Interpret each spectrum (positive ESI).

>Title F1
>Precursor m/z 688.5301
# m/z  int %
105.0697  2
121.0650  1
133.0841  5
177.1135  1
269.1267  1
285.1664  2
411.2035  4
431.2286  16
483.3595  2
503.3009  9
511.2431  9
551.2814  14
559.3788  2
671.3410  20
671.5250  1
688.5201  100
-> By mass alone: 121.0650 C8H9O+, 105.0697 C8H9+. RT 3.5 min.

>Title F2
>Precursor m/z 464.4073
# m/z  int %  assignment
74.0989  4
165.0913  75  C10H13O2+
205.1271  3
223.0623  6
324.9771  4
341.0114  6
347.2928  4  C23H39O2+
404.3546  4
404.3746  4
429.0837  29
429.3729  100  C29H49O2+ (loss of H2O + NH3)
446.3698  12
447.0921  4
-> C29H54NO3+; most likely C29H50O3 as [M+NH4]+. No structure assigned. Estimated probability 0.71. RT 3.5 min.
Possible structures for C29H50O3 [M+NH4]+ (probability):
- Cc1c(C)c2c(c(C)c1O)CCC(C)(CCCC(C)CCCC(C)CCCC(C)(C)O)O2, p=25%
- 13-hydroxy-alpha-tocopherol, Cc1c(C)c2c(c(C)c1O)CCC(C)(CCCC(C)CCCC(C)CCCC(C)CO)O2, p=9%
- Tocopherylquinone, CC1=C(C)C(=O)C(CCC(C)(O)CCCC(C)CCCC(C)CCCC(C)C)=C(C)C1=O, p=8%
- Cc1c(C)c2c(c(C)c1O)CCC(C)(CCCC(C)CCCC(C)CCC(O)C(C)C)O2, p=5%
- Cc1c(C)c(O)c(C=CC(C)CCCC(C)CCCC(C)CCCC(C)(C)O)c(C)c1O, p=4%
- not listed, p=49%

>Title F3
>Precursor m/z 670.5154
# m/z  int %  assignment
88.1151  15
209.1266  2
271.2043  4
565.4041  21
583.4148  100  C40H55O3+ (loss of C5H13N)
670.5208  17  precursor
-> Ion formula probably C45H68NO3+. Estimated probability 0.50. RT 3.5 min.
Possible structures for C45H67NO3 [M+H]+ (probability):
- C=C(C)C1CCC2(C(=O)CCCN(CC)CCC)CCC3(C)C(CCC4C5(C)CC=C(c6ccc(C(=O)O)cc6)C(C)(C)C5CCC43C)C12, p=16%
- not listed, p=84%

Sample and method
Organism or sample type: Homo sapiens
Run details: method: QTOF positive mode; treatment: before acute exercise; material: subcutaneous adipose tissue
Project: Metabolomics Workbench ST000777 - GNPS - Metabolic Adaptations to Chronic and Acute Exercise in Overweight Adults (ATX-Study) preliminary data
Keywords: Metabolomics Workbench, ST000777, MS analysis
